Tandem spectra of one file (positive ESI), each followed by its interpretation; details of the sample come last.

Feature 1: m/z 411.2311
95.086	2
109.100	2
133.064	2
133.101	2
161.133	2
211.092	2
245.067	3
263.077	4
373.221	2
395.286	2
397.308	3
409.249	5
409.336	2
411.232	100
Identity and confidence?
Low-mass fragments fit 95.086 C7H11+. It comes off at 366 s.

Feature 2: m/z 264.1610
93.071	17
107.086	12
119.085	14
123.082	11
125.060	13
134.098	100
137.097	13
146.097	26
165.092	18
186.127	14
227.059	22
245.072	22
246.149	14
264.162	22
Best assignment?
Ranked ion formulas (unconfirmed): C15H22NO3+ 0.85. If C15H22NO3+: fragments: 246.149 C15H20NO2+, 186.127 C13H16N+, 165.092 C10H13O2+, 146.097 C10H12N+, 137.097 C9H13O+, 134.098 C9H12N+, 125.060 C7H9O2+, 123.082 C8H11O+, 119.085 C9H11+, 107.086 C8H11+, 93.071 C7H9+. Mass differences fit H2O to 246.149. It comes off at 293 s.

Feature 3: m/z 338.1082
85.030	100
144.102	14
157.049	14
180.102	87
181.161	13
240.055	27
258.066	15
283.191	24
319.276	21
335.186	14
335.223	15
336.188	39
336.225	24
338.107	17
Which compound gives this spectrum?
Low-mass fragments fit 85.030 C4H5O2+. It comes off at 314 s.

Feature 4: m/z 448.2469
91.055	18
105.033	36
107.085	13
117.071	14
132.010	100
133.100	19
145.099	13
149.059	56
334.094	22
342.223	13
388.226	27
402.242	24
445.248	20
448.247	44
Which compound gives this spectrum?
Mass differences fit CH2O2 to 402.242, C2H4O2 to 388.226. It comes off at 362 s.

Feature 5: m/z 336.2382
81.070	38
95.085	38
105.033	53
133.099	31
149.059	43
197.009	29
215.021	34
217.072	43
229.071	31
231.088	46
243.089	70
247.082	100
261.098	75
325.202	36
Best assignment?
No confident match or formula. It comes off at 371 s.

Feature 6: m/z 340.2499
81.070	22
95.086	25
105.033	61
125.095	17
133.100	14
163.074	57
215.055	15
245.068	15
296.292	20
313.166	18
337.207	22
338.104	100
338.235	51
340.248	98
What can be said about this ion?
Unknown. It comes off at 373 s.

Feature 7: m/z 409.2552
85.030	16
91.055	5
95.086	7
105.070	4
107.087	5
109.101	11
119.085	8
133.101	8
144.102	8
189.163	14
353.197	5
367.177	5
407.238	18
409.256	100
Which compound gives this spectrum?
Ranked ion formulas (unconfirmed): C18H37N2O8+ 0.10. Low-mass fragments fit 107.087 C8H11+, 85.030 C4H5O2+. It comes off at 330 s.

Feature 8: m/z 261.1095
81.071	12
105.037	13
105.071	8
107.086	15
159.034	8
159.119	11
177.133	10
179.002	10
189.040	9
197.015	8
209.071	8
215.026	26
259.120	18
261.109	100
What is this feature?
Low-mass fragments fit 107.086 C8H11+, 81.071 C6H9+. It comes off at 325 s.

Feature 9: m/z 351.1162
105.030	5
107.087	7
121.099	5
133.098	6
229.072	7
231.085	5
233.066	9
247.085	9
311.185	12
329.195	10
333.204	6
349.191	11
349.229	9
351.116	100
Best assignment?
Low-mass fragments fit 107.087 C8H11+. It comes off at 377 s.

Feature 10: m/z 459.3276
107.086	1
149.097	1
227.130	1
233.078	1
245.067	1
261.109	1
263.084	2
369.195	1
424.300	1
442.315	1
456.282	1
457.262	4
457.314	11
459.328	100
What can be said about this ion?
Unknown. It comes off at 334 s.

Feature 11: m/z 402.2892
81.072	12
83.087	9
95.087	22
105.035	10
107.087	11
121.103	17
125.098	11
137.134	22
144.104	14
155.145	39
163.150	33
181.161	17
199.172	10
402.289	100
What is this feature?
Ranked ion formulas (unconfirmed): C21H40NO6+ 0.09. Low-mass fragments fit 163.150 C12H19+, 155.145 C10H19O+, 137.134 C10H17+, 125.098 C8H13O+, 121.103 C9H13+, 107.087 C8H11+, 95.087 C7H11+, 83.087 C6H11+. It comes off at 273 s.

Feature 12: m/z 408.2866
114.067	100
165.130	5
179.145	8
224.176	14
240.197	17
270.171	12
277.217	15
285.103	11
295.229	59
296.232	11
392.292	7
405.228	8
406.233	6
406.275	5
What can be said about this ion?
Ranked ion formulas (unconfirmed): C22H38N3O4+ 0.33; C20H43NO5P+ 0.09. It comes off at 298 s.

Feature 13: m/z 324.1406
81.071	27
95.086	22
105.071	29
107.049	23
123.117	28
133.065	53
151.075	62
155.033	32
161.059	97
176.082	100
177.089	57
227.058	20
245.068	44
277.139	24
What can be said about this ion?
Likely formula C14H23NO6 ([M+Na]+, ion C14H23NNaO6+). This scan alone may not settle the call. Estimated probability 0.75. It comes off at 349 s.
Fragment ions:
81.071: C6H9+
95.086: C7H11+
105.071: C8H9+
107.049: C7H7O+
123.117: C9H15+
133.065: C9H9O+
227.058: C10H11O6+ loss of C4H12NNa

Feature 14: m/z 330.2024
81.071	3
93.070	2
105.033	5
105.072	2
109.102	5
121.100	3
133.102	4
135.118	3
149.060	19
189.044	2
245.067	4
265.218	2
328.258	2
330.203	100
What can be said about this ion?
Low-mass fragments fit 135.118 C10H15+, 81.071 C6H9+. It comes off at 332 s.

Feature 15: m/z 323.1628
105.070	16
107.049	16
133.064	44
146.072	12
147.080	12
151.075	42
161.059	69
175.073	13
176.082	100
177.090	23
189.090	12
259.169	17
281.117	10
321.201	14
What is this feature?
Ranked ion formulas (unconfirmed): C19H24NaO3+ 0.08. Mass differences fit C3H6 to 281.117. It comes off at 351 s.

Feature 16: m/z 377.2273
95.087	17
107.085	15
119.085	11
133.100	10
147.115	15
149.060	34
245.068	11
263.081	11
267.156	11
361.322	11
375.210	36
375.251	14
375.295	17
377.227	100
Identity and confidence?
Best ion formula, uncertain: C20H34NaO5+. This ion alone may not settle the call. Estimated probability 0.75. It comes off at 344 s.
Fragment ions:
95.087: C7H11+
149.060: C9H9O2+
267.156: C13H24NaO4+
377.227: precursor

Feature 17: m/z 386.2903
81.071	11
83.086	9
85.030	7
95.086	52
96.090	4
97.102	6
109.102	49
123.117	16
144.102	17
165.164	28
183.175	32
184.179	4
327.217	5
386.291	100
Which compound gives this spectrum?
Likely formula C21H39NO5 ([M+H]+, ion C21H40NO5+). Estimated probability 0.85. It comes off at 322 s.
Fragment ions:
81.071: C6H9+
83.086: C6H11+
85.030: C4H5O2+
95.086: C7H11+
97.102: C7H13+
109.102: C8H13+
123.117: C9H15+
144.102: C7H14NO2+
165.164: C12H21+
183.175: C12H23O+
327.217: C18H31O5+ loss of C3H9N
386.291: precursor

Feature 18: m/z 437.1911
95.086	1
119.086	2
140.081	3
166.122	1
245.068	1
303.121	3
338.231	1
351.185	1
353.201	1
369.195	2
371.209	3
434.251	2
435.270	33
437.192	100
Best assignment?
Best ion formula, uncertain: C24H30NaO6+. This scan alone may not settle the call. It comes off at 345 s.

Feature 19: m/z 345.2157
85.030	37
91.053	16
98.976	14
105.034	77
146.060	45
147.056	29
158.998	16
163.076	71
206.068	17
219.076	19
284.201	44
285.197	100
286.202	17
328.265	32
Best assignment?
Ranked ion formulas (unconfirmed): C20H29N2O3+ 0.11. Mass differences fit C2H4O2 to 285.197. Low-mass fragments fit 85.030 C4H5O2+. It comes off at 321 s.

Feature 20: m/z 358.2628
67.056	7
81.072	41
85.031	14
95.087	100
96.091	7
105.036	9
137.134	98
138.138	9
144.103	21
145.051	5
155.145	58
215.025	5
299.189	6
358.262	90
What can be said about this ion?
Likely formula C19H35NO5 ([M+H]+, ion C19H36NO5+). Estimated probability 0.78. It comes off at 274 s.
Fragment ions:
81.072: C6H9+
95.087: C7H11+
105.036: C7H5O+
137.134: C10H17+
144.103: C7H14NO2+
145.051: C6H9O4+
155.145: C10H19O+
299.189: C16H27O5+ loss of C3H9N
358.262: precursor

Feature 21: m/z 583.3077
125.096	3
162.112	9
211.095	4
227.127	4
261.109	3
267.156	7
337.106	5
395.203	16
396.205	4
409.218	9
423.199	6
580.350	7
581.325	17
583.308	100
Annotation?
Best ion formula, uncertain: C28H48NaO11+. This ion alone may not settle the call. Estimated probability 0.89. It comes off at 331 s.
Fragment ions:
261.109: C13H18NaO4+
267.156: C13H24NaO4+
423.199: C20H32NaO8+
583.308: precursor

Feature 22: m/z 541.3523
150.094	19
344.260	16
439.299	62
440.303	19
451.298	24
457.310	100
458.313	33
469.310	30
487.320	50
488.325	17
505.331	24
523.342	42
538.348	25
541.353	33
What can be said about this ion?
Likely formula C28H48N2O8 ([M+H]+, ion C28H49N2O8+). Estimated probability 0.74. It comes off at 283 s.
Fragment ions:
150.094: C9H12NO+
344.260: C22H34NO2+
457.310: C27H41N2O4+ loss of CH8O4
469.310: C28H41N2O4+ loss of H8O4
487.320: C28H43N2O5+ loss of 3 H2O
505.331: C28H45N2O6+ loss of 2 H2O
523.342: C28H47N2O7+ loss of H2O
541.353: precursor

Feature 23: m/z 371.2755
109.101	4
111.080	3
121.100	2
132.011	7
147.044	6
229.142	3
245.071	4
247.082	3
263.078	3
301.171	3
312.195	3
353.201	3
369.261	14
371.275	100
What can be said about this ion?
Unknown. It comes off at 332 s.

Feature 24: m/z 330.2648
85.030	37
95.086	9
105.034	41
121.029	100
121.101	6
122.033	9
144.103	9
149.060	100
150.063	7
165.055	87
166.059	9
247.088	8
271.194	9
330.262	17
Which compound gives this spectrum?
Low-mass fragments fit 85.030 C4H5O2+. It comes off at 308 s.

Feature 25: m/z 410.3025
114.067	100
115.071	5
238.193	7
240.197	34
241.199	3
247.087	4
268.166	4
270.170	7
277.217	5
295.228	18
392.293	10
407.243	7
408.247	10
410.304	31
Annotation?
Ranked ion formulas (unconfirmed): C22H40N3O4+ 0.57. The first would be C22H39N3O4 as [M+H]+. If C22H40N3O4+: assigned ions: 392.293 C22H38N3O3+, 295.228 C18H31O3+, 277.217 C18H29O2+, 270.170 C14H24NO4+, 268.166 C13H22N3O3+, 240.197 C14H26NO2+, 238.193 C13H24N3O+, 114.067 C4H8N3O+. Mass differences fit H2O to 392.293. It comes off at 301 s.

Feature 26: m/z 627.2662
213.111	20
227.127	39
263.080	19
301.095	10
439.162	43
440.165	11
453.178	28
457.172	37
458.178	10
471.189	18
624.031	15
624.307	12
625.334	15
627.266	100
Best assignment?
Ranked ion formulas (unconfirmed): C30H43O14+ 0.18. It comes off at 336 s.

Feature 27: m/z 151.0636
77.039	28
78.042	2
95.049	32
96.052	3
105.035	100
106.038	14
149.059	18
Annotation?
Composition C6H7N4O+; not identified further. This scan alone may not settle the call. Much of the strong signal is not assigned to this ion. It comes off at 360 s.

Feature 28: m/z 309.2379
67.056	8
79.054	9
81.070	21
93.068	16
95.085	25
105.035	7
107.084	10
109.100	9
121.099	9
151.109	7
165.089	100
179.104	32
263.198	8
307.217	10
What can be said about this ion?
Ranked ion formulas (unconfirmed): C14H33N2O5+ 0.14. Low-mass fragments fit 67.056 C5H7+. It comes off at 387 s.

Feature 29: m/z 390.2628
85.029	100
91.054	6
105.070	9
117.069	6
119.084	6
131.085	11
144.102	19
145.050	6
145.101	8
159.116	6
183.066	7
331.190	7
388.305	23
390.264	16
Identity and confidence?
A weak lead: CAR 16:5, C23H35NO4, [M+H]+. Estimated probability 0.58. It comes off at 333 s.
Fragment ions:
85.029: C4H5O2+
91.054: C7H7+
105.070: C8H9+
117.069: C9H9+
119.084: C9H11+
131.085: C10H11+
144.102: C7H14NO2+
145.050: C6H9O4+
145.101: C11H13+
159.116: C12H15+
183.066: C9H11O4+
331.190: C20H27O4+ loss of C3H9N
390.264: precursor

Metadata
Organism or sample type: Homo sapiens
Instrument: impact
Material: feces
Extract: methanol-water (1:1)
Method: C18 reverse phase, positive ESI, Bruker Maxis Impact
Clinical group: healthy
Dataset: SEED Grants - - Fecal
